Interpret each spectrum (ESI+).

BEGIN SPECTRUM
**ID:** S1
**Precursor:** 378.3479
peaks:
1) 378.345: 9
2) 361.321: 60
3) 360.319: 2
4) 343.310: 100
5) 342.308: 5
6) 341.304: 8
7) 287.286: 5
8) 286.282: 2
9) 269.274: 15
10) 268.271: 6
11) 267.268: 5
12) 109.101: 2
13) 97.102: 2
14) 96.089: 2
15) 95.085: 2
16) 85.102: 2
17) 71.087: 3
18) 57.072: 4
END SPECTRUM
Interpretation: Ion formula probably C21H46NO4+. What was isolated is the M+2 isotope of that ion. Observed at 3.7 min.

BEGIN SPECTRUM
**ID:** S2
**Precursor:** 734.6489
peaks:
1) 734.646: 2 <C42H88NO8+ (precursor)>
2) 376.341: 41 <C21H46NO4+>
3) 359.315: 100 <C21H43O4+>
4) 341.304: 52 <C21H41O3+>
5) 285.278: 3
6) 267.268: 13 <C18H35O+>
END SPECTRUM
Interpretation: Tentatively the lipid MG 18:0 (C21H42O4, [2M+NH4]+). Another ion of the same compound would help confirm this. Observed at 3.7 min.

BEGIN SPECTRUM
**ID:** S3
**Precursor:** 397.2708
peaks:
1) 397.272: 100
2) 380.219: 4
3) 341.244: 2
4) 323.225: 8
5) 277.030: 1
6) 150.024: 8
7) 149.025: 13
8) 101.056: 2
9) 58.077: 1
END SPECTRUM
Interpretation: Ion formula C21H42KO4+; adduct and structure open. Another ion of the same compound would help confirm this. Observed at 3.7 min.

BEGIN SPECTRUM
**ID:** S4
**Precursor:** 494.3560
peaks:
1) 494.360: 100 <C25H53NO6P+ (precursor)>
2) 492.819: 1
3) 477.336: 77 <C25H50O6P+>
4) 477.264: 1
5) 476.351: 9 <C25H51NO5P+>
6) 420.320: 3
7) 340.358: 12 <C22H46NO+>
8) 323.327: 4
9) 322.346: 23 <C22H44N+>
10) 305.323: 1
11) 155.011: 22 <C3H8O5P+>
12) 123.117: 1
13) 111.116: 1
14) 109.102: 1
15) 98.985: 2
16) 95.088: 1
17) 71.087: 1
END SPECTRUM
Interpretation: Tentatively the lipid LPE O-20:1 (C25H52NO6P, [M+H]+). Observed at 3.8 min.

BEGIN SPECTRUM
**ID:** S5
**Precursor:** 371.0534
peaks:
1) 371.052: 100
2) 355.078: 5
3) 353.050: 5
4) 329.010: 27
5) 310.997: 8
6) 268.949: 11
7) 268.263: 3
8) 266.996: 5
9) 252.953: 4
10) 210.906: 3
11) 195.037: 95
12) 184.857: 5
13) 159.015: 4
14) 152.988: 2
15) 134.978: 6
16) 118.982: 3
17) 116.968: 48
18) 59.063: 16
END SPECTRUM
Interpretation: Likely metal adduct ion. A better scan would help confirm this. Observed at 3.9 min.

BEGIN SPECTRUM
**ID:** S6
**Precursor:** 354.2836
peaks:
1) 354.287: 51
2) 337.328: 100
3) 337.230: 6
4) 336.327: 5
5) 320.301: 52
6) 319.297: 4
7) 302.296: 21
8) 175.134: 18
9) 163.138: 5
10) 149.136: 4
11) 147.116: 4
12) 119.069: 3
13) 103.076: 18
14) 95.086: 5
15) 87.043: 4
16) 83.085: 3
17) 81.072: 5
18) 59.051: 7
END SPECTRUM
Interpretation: Ion formula probably C17H40NO6+. This spectrum alone may not be enough to confirm it. Some main peaks are unassigned, so the spectrum may be mixed. Observed at 4.0 min.

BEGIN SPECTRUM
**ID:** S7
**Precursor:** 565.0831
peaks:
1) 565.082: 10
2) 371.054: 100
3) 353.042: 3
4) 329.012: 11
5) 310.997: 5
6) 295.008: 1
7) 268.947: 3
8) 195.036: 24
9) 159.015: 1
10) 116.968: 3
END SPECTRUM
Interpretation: Ranked ion formulas (unconfirmed): C27H22N2O8PS+ (score 0.10, explains 100%). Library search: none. Observed at 4.0 min.

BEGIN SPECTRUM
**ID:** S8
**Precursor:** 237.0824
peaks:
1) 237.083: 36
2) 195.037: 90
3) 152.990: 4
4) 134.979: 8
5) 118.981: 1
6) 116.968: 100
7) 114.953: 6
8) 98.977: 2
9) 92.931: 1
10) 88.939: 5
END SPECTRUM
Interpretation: Reads as calcium adduct ion (CaC8H21O3S+). Observed at 4.0 min.

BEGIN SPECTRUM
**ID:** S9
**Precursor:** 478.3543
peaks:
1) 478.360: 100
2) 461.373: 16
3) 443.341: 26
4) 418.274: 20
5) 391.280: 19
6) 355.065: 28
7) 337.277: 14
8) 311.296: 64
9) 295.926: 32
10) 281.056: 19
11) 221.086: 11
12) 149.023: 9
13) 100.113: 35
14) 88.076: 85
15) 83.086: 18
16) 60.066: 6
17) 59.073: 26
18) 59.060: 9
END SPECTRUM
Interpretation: Fragments with one fitting formula: 100.113 C6H14N+, 88.076 C4H10NO+, 83.086 C6H11+, 59.060 C2H7N2+. No confident formula. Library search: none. Observed at 4.0 min.

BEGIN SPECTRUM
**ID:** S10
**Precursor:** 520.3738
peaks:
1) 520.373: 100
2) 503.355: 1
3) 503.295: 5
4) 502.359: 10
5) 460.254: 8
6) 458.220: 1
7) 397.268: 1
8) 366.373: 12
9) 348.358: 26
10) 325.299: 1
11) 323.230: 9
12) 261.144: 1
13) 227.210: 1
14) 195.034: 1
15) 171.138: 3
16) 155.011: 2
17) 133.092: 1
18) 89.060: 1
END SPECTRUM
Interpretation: Ion formula probably C27H55NO6P+. Observed at 4.0 min.

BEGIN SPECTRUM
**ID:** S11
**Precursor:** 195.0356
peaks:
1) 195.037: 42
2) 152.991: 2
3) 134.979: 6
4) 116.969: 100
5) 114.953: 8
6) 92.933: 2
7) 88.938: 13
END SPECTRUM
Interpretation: Likely inorganic or metal-containing ion. Observed at 4.1 min.

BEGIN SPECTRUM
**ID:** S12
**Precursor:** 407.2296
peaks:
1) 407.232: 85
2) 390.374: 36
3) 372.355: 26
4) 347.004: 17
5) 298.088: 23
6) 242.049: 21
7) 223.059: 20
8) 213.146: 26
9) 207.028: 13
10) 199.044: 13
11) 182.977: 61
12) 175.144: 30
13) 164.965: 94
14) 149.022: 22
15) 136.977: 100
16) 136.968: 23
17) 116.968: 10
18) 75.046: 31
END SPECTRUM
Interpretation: Ion formula probably C20H39O4S2+. A better scan would help confirm this. Observed at 4.1 min.

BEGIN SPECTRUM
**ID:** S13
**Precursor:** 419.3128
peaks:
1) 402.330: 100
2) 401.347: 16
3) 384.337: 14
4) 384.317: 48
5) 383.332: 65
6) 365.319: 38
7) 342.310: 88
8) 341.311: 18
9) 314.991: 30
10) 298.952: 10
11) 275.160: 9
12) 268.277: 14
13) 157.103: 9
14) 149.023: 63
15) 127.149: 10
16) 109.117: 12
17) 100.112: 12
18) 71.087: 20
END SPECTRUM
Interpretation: C26H43O4+; most likely C26H42O4 as [M+H]+. No structure assigned. Observed at 4.1 min.

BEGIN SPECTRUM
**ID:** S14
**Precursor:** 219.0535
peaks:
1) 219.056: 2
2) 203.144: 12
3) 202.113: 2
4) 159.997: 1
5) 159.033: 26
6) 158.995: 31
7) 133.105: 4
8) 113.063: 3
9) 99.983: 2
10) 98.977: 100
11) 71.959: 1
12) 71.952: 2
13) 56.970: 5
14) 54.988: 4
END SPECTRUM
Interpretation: Likely metal adduct ion. Observed at 4.1 min.

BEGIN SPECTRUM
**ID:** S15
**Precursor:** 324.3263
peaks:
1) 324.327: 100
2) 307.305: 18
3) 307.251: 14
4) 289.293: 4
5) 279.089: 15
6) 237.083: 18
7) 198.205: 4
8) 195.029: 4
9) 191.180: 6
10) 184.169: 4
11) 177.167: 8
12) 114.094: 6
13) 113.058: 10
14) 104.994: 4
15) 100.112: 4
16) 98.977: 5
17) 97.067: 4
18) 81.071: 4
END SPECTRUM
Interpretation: Ion formula C21H42NO+; adduct and structure open. A better scan would help confirm this. Observed at 4.2 min.

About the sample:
Species: Mus musculus
Method: QTOF positive mode
Strain: BKS (C57BLKS/J)
Genotype: db/+ heterozygote
Material: sciatic nerve
Treatment: high-fat diet (54% kcal lard)
Time: 36 weeks of age
Project: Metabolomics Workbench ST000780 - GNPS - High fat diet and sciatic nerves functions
Tags: Metabolomics Workbench, ST000780, MS analysis
